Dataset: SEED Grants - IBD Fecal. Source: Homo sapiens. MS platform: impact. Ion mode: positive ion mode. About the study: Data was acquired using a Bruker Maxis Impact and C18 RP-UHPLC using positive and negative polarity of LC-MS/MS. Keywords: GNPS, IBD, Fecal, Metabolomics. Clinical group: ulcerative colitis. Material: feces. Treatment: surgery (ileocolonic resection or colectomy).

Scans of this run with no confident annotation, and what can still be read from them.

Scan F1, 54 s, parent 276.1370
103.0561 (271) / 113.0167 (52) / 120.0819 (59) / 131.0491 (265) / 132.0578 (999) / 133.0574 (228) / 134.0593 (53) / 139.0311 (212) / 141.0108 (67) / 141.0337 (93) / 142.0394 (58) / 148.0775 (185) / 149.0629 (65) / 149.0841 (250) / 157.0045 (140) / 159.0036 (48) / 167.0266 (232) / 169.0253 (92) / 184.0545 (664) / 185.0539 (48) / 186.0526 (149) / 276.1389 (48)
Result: Reads as calcium adduct ion (CaC10H24N2O4+).

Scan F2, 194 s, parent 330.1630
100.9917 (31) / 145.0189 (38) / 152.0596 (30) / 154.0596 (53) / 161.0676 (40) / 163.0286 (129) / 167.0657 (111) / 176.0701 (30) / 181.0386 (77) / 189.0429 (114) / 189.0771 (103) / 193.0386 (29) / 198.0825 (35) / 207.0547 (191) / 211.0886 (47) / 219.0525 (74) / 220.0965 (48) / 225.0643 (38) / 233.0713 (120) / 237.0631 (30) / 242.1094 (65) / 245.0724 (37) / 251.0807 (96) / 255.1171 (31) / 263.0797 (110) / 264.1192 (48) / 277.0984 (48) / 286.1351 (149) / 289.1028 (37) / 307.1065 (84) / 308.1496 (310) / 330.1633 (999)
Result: Reads as metal adduct ion.

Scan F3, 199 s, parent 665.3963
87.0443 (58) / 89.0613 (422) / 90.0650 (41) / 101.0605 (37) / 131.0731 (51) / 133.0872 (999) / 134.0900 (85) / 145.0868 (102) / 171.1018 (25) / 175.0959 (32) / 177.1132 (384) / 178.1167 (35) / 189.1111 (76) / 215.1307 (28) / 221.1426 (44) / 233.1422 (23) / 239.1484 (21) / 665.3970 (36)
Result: Low-mass fragments fit 145.0868 C7H13O3+, 87.0443 C4H7O2+.

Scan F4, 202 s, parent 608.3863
87.0460 (226) / 89.0614 (375) / 133.0876 (999) / 134.0902 (127) / 177.1138 (441) (C8H17O4+) / 591.3616 (295) (C26H55O14+) / 592.3644 (125)
Result: Best structure, with high confidence: HO-PEG13-OH, OCCOCCOCCOCCOCCOCCOCCOCCOCCOCCOCCOCCOCCO (C26H54O14, [M+NH4]+). Likely class: Organooxygen compounds. This scan alone may not settle the call.
Chance of each structure for C26H54O14 [M+NH4]+: HO-PEG13-OH, OCCOCCOCCOCCOCCOCCOCCOCCOCCOCCOCCOCCOCCO 93% | something else 7%

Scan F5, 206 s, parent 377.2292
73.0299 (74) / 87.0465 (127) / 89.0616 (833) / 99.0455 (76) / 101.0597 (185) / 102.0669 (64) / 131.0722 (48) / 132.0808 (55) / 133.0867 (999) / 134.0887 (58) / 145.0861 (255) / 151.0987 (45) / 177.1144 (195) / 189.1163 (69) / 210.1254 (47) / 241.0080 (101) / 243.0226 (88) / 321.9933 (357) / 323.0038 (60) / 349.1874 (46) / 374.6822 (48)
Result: Low-mass fragments fit 102.0669 C3H8N3O+.

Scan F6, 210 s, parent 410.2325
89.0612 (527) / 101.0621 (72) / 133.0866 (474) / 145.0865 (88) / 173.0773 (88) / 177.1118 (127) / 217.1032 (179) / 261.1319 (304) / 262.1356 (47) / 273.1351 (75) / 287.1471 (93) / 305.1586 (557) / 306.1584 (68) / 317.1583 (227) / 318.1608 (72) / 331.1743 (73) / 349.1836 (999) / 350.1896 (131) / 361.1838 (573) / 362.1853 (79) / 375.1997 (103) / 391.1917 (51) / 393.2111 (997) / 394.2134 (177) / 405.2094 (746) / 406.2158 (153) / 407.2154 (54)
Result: Low-mass fragments fit 145.0865 C7H13O3+.

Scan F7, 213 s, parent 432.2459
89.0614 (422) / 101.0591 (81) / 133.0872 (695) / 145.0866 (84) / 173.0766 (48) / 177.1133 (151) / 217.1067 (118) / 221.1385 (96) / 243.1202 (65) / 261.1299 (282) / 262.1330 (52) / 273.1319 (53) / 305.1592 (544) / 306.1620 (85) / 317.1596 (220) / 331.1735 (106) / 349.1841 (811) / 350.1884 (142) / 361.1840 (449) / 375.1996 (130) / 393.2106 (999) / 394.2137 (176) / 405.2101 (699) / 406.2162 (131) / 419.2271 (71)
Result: Low-mass fragments fit 145.0866 C7H13O3+.

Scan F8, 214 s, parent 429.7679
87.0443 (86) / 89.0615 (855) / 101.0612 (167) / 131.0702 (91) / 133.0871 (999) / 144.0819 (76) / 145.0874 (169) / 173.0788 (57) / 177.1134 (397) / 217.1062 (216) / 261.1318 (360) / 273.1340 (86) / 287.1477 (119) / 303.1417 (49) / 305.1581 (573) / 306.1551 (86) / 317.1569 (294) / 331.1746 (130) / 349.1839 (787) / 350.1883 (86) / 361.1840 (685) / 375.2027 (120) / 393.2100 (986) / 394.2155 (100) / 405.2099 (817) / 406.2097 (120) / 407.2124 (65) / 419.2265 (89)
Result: Low-mass fragments fit 144.0819 C10H10N+, 87.0443 C4H7O2+.

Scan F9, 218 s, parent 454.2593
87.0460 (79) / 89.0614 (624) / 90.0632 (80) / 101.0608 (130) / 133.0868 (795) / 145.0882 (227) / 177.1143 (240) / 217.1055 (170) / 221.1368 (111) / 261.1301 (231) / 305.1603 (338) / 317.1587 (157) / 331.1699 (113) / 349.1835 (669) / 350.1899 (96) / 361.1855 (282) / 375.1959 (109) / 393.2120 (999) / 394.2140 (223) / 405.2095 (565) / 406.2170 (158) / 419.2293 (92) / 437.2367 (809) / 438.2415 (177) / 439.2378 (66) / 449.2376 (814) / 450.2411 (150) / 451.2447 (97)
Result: Low-mass fragments fit 101.0608 C5H9O2+.

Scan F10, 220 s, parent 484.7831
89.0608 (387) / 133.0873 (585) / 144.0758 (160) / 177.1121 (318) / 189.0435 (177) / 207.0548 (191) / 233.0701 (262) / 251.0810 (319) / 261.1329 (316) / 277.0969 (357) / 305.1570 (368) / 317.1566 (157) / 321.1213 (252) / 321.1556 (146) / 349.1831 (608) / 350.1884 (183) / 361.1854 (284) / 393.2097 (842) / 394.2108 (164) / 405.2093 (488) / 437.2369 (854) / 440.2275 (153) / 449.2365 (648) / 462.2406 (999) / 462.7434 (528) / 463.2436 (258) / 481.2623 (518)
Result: Low-mass fragments fit 89.0608 C4H9O2+.

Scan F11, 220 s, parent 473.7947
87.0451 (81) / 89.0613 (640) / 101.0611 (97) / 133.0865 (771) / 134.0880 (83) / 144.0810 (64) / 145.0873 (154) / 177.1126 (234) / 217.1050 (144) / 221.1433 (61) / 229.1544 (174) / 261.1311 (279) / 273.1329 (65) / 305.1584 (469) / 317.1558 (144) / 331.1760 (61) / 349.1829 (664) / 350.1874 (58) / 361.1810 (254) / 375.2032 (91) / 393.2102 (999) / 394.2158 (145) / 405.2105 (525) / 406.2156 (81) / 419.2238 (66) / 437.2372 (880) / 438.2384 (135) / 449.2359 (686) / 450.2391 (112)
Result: Low-mass fragments fit 145.0873 C7H13O3+, 87.0451 C4H7O2+.

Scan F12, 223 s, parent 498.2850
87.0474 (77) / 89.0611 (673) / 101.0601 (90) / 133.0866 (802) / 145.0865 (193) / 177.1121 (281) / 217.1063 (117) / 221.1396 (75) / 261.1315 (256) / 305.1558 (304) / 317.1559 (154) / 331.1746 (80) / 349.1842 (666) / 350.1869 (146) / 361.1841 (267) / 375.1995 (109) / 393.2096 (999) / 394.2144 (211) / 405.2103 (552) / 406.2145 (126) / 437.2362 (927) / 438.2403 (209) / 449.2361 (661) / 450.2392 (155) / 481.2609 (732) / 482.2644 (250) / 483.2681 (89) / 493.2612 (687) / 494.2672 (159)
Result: Tentative composition C22H45NO9P+. This spectrum alone may not be enough to confirm it.

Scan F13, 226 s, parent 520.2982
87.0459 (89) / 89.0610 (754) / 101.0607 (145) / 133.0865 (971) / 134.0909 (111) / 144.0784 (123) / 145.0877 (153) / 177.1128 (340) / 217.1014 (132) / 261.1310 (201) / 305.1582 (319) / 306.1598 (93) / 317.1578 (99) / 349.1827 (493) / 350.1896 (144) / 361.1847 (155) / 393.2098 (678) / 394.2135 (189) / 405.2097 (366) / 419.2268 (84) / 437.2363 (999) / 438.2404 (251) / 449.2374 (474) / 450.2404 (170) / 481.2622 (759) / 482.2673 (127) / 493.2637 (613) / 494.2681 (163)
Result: Tentative composition C21H46NO13+. This spectrum alone may not be enough to confirm it.

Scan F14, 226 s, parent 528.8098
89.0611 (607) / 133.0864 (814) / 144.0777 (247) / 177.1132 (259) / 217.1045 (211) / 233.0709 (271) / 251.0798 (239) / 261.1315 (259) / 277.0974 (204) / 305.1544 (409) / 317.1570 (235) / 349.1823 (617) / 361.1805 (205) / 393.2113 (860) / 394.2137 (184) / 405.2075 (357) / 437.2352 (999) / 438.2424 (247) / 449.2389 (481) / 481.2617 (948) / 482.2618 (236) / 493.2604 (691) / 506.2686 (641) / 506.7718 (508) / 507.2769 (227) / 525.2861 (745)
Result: Low-mass fragments fit 144.0777 C5H10N3O2+.

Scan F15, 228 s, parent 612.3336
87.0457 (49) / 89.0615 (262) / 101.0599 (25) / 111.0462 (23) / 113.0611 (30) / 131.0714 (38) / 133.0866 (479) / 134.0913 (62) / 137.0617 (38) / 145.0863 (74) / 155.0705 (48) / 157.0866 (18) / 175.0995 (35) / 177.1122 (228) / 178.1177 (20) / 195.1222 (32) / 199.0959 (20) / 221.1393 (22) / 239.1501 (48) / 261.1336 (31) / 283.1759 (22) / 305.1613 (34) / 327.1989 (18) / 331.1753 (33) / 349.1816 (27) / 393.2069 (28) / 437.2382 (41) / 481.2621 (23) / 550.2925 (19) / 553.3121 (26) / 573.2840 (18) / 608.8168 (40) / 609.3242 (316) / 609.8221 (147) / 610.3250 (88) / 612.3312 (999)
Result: Low-mass fragments fit 131.0714 C6H11O3+, 101.0599 C5H9O2+.
